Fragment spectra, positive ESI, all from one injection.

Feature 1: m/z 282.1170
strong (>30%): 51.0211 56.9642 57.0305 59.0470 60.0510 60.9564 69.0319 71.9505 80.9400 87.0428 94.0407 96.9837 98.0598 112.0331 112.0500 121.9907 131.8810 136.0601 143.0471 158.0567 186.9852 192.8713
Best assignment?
Best ion formula, uncertain: C11H16N5O4+. Some main peaks are unassigned, so the spectrum may be mixed. Elutes at 176 s.

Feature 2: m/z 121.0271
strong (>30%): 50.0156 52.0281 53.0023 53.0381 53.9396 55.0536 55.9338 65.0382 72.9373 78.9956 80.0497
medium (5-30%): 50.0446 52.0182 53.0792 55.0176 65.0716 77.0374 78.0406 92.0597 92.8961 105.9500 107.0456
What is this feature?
Best ion formula, uncertain: C7H5O2+. This scan alone may not settle the call. Some main peaks are unassigned, so the spectrum may be mixed. Elutes at 246 s.

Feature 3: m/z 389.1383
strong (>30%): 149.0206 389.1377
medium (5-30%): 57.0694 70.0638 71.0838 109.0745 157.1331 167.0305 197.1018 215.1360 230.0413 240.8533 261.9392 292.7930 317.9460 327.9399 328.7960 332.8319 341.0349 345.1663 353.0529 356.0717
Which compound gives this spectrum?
Fragments with one fitting formula: 157.1331 C8H17N2O+, 109.0745 C6H9N2+, 70.0638 C4H8N+, 57.0694 C4H9+. Formula: undetermined. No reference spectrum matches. Elutes at 271 s.

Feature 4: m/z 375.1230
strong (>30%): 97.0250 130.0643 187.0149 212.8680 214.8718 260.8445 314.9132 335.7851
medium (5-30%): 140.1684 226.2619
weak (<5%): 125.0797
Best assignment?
Best ion formula, uncertain: C14H24NaO10+. This scan alone may not settle the call. Some main peaks are unassigned, so the spectrum may be mixed. Elutes at 320 s.

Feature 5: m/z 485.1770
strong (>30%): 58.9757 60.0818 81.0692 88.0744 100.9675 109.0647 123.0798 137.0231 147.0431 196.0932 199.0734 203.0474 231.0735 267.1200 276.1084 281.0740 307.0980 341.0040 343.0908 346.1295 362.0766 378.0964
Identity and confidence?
Fragments with one fitting formula: 123.0798 C8H11O+, 109.0647 C7H9O+, 88.0744 C4H10NO+, 81.0692 C6H9+. Formula: undetermined. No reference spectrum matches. Elutes at 1449 s.

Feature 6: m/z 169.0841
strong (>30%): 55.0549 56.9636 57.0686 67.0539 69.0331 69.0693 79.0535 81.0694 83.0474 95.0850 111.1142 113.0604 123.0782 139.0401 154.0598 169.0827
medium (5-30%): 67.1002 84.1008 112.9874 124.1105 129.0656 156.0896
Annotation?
Neutral losses: CH2O2 to 123.0782, C2H2O3 to 95.0850. Fragments with one fitting formula: 95.0850 C7H11+, 81.0694 C6H9+, 79.0535 C6H7+, 69.0693 C5H9+, 67.0539 C5H7+, 57.0686 C4H9+. Formula: undetermined. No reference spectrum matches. Elutes at 1481 s.

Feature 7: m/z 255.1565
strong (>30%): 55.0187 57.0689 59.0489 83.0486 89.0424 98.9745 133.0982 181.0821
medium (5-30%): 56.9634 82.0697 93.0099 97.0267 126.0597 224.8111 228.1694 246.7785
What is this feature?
Best ion formula, uncertain: C14H23O4+. This scan alone may not settle the call. Some main peaks are unassigned, so the spectrum may be mixed. Elutes at 1629 s.

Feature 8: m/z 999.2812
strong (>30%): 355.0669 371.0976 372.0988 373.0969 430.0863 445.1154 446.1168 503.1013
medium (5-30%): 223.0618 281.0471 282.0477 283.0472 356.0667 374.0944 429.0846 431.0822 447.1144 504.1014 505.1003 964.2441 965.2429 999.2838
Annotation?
Likely siloxane background ion. This scan alone may not settle the call. Elutes at 2257 s.

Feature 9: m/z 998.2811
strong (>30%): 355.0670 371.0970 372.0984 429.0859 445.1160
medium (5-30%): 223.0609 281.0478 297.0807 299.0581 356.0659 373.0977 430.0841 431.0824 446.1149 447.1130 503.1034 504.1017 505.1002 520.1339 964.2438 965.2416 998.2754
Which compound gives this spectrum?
Likely siloxane background ion. This scan alone may not settle the call. Elutes at 2290 s.

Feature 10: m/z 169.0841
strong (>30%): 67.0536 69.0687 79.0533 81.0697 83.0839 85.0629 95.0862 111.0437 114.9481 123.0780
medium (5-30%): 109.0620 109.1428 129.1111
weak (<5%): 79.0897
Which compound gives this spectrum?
Ion C9H13O3+, likely [M+H]+ of C9H12O3; structure open. Elutes at 2394 s.
Peak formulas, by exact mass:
- 111.0437 C6H7O2+
- 83.0839 C6H11+
- 81.0697 C6H9+
- 79.0533 C6H7+
- 69.0687 C5H9+
- 67.0536 C5H7+

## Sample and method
Source: Brachypodium distachyon
Mass spectrometer: 6520 Quadrupole Time-of-Flight LC/MS
Strain: Bd21 and SBW25
Material: plant growth solution
Title: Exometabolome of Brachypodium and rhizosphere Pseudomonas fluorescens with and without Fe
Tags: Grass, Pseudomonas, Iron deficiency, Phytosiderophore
